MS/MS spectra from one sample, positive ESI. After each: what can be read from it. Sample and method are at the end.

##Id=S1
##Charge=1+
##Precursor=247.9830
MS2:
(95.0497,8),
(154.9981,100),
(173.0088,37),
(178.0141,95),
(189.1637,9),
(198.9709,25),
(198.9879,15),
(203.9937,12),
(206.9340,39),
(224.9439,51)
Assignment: Mass differences fit CO2 to 203.9937. Small ions: 173.0088 C6H5O6+. No confident formula. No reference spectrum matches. RT 20.4 min. Collision energy 35.

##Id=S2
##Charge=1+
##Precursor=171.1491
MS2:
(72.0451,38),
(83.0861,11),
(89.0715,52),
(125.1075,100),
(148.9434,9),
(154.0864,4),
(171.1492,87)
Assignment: C9H19N2O+; most likely C9H18N2O as [M+H]+. No structure assigned. This scan alone may not settle the call. (p = 0.90) The spectrum may be mixed. RT 20.5 min. Collision energy 35.
Chance of each structure for C9H18N2O [M+H]+: 3-Cyclohexyl-1,1-dimethylurea, CN(C)C(=O)NC1CCCCC1, p=0.14; something else, p=0.86
Peaks: m/z 72.0451 C3H6NO+ loss of C6H13N; m/z 83.0861 C6H11+ loss of C3H8N2O; m/z 89.0715 C3H9N2O+ loss of C6H10; m/z 125.1075 C7H13N2+ loss of C2H6O; m/z 171.1492 precursor

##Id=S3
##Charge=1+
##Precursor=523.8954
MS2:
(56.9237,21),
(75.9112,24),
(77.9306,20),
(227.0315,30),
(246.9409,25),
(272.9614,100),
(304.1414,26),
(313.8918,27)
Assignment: Likely inorganic or metal-containing ion. (p = 0.65). RT 20.5 min. Collision energy 35.

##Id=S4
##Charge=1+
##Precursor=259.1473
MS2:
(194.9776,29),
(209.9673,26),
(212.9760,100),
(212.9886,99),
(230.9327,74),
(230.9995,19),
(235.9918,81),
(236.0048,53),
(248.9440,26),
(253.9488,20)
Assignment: Likely inorganic or metal-containing ion. This scan alone may not settle the call. (p = 0.78). RT 20.5 min. Collision energy 35.

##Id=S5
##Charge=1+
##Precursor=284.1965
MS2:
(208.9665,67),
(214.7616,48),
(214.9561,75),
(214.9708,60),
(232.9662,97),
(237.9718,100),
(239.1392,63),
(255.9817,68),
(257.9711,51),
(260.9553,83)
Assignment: Likely inorganic or metal-containing ion. This scan alone may not settle the call. (p = 0.78). RT 20.5 min. Collision energy 35.

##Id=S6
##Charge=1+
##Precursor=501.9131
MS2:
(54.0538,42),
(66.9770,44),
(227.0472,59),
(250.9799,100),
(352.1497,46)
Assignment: Likely inorganic or metal-containing ion. This scan alone may not settle the call. (p = 0.78). RT 20.5 min. Collision energy 35.

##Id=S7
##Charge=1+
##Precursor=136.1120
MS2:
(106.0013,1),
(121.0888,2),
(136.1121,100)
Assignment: The ion is C9H14N+. This scan alone may not settle the call. (p = 0.98). RT 20.5 min. Collision energy 35.
Peaks: m/z 121.0888 C8H11N+•; m/z 136.1121 precursor

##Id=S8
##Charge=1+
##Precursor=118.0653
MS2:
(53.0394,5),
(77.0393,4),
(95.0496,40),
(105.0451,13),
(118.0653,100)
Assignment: Tentative composition C8H8N+. RT 20.6 min. Collision energy 35.

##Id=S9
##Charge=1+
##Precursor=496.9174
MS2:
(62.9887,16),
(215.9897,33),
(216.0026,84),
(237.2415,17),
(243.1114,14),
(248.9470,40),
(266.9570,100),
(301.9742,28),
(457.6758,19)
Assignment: Likely inorganic or metal-containing ion. This scan alone may not settle the call. (p = 0.78). RT 20.6 min. Collision energy 35.

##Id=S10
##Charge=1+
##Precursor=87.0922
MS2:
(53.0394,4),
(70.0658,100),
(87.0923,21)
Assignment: C4H11N2+; most likely C4H10N2 as [M+H]+. No structure assigned. (p = 0.87). RT 20.6 min. Collision energy 35.
Peaks: m/z 70.0658 C4H8N+ loss of NH3; m/z 87.0923 precursor

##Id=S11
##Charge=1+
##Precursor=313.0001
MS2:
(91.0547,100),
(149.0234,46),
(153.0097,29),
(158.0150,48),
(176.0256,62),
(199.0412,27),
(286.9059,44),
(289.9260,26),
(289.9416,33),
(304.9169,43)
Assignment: Small ions: 149.0234 C8H5O3+, 91.0547 C7H7+. Often a marker: 149.0234 (phthalate), 91.0547 (benzyl or tropylium); isomers are possible. No confident formula. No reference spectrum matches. RT 20.6 min. Collision energy 35.

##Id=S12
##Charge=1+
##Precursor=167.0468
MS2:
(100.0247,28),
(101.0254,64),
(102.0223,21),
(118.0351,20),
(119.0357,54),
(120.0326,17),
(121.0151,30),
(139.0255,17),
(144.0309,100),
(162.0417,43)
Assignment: No confident formula. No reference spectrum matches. RT 20.6 min. Collision energy 35.

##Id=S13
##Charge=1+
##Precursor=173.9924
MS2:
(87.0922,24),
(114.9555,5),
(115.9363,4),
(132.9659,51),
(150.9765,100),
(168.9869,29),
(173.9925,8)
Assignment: Likely inorganic or metal-containing ion. (p = 0.80). RT 20.7 min. Collision energy 35.

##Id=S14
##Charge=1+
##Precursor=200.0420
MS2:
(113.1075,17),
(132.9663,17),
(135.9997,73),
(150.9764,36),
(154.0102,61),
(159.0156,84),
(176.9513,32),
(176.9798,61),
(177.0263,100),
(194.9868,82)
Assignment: No confident formula. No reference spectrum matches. RT 20.7 min. Collision energy 35.

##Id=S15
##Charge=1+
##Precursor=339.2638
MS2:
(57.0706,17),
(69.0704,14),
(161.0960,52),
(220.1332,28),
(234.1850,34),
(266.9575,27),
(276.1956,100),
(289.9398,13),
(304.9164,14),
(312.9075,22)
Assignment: Small ions: 69.0704 C5H9+. No confident formula. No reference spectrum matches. RT 20.7 min. Collision energy 35.

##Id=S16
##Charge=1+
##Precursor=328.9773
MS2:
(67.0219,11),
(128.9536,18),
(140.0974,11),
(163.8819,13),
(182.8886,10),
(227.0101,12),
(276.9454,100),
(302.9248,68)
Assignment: Likely inorganic or metal-containing ion. (p = 0.80). RT 20.7 min. Collision energy 35.

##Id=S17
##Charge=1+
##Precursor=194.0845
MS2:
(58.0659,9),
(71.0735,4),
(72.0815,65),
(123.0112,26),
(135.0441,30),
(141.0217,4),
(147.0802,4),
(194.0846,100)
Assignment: Tentative composition C7H16NO3S+. (p = 0.77). RT 20.7 min. Collision energy 35.
Peaks: m/z 58.0659 C3H8N+; m/z 72.0815 C4H10N+; m/z 123.0112 C3H7O3S+ loss of C4H9N; m/z 194.0846 precursor

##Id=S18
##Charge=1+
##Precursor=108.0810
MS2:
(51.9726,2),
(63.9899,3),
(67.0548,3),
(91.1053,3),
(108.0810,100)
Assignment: Tentative composition C7H10N+. RT 20.7 min. Collision energy 35.

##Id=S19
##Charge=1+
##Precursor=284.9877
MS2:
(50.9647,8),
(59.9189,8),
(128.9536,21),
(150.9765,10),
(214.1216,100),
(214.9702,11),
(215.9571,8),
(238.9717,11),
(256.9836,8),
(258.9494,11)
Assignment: Likely inorganic or metal-containing ion. (p = 0.65). RT 20.8 min. Collision energy 35.

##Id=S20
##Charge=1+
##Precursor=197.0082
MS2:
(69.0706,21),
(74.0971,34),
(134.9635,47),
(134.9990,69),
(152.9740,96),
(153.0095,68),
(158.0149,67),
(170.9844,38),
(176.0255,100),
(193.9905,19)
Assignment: Likely inorganic or metal-containing ion. This scan alone may not settle the call. (p = 0.78). RT 20.8 min. Collision energy 35.

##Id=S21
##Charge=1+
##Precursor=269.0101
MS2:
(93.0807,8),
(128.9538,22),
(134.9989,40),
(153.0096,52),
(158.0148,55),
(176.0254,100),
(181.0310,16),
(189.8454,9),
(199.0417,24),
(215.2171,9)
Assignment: Likely metal adduct ion. (p = 0.51). RT 20.8 min. Collision energy 35.

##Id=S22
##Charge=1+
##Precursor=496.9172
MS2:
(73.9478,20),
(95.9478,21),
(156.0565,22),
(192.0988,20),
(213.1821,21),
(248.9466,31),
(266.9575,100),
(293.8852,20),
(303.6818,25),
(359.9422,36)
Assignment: Likely inorganic or metal-containing ion. (p = 0.65). RT 20.8 min. Collision energy 35.

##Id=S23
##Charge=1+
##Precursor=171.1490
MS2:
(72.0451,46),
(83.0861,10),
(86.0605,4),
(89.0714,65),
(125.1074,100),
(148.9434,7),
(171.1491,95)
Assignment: C9H19N2O+; most likely C9H18N2O as [M+H]+. No structure assigned. This scan alone may not settle the call. (p = 0.90). RT 20.8 min. Collision energy 35.
Chance of each structure for C9H18N2O [M+H]+: 3-Cyclohexyl-1,1-dimethylurea, CN(C)C(=O)NC1CCCCC1, p=0.14; something else, p=0.86
Peaks: m/z 72.0451 C3H6NO+ loss of C6H13N; m/z 83.0861 C6H11+ loss of C3H8N2O; m/z 86.0605 C4H8NO+ loss of C5H11N; m/z 89.0714 C3H9N2O+ loss of C6H10; m/z 125.1074 C7H13N2+ loss of C2H6O; m/z 171.1491 precursor

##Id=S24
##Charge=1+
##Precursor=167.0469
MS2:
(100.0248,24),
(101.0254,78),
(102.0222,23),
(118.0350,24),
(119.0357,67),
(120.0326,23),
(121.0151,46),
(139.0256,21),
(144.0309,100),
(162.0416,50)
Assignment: No confident formula. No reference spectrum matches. RT 20.9 min. Collision energy 35.

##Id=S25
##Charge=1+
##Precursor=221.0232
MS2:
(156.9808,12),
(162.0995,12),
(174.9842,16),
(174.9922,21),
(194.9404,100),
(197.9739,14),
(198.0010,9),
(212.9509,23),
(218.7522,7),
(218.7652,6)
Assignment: Likely inorganic or metal-containing ion. (p = 0.80). RT 20.9 min. Collision energy 35.

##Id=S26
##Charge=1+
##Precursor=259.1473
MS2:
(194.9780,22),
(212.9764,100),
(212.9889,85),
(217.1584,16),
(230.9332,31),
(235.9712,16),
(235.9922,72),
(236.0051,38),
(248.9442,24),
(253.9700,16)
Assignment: Likely inorganic or metal-containing ion. This scan alone may not settle the call. (p = 0.78). RT 20.9 min. Collision energy 35.

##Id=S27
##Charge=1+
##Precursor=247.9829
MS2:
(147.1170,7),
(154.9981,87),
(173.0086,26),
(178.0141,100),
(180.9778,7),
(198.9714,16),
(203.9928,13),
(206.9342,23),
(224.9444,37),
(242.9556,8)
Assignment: Mass differences fit CO2 to 203.9928. Small ions: 173.0086 C6H5O6+. No confident formula. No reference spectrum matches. RT 20.9 min. Collision energy 35.

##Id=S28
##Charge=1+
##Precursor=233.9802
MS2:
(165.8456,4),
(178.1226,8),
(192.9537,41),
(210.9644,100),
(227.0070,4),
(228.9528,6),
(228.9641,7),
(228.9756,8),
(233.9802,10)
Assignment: Likely inorganic or metal-containing ion. (p = 0.80). RT 20.9 min. Collision energy 35.

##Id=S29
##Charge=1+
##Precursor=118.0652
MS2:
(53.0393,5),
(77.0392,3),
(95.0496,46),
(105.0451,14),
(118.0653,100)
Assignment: Tentative composition C8H8N+. RT 20.9 min. Collision energy 35.

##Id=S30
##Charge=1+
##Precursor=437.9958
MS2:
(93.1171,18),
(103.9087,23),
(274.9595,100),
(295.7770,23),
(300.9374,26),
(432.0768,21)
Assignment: Likely inorganic or metal-containing ion. (p = 0.65). RT 20.9 min. Collision energy 35.

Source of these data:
Instrument: Q Exactive
Run details: material: marine particulate matter on filter; latitude and longitude as deposited: 48.15 N, 123.01 W; dose: 90 nM; treatment: 13C7,15N-labelled homarine; time: 48 hours; method: HILIC positive mode DDA; setting: Puget Sound seawater, 8 m depth, summer
Project: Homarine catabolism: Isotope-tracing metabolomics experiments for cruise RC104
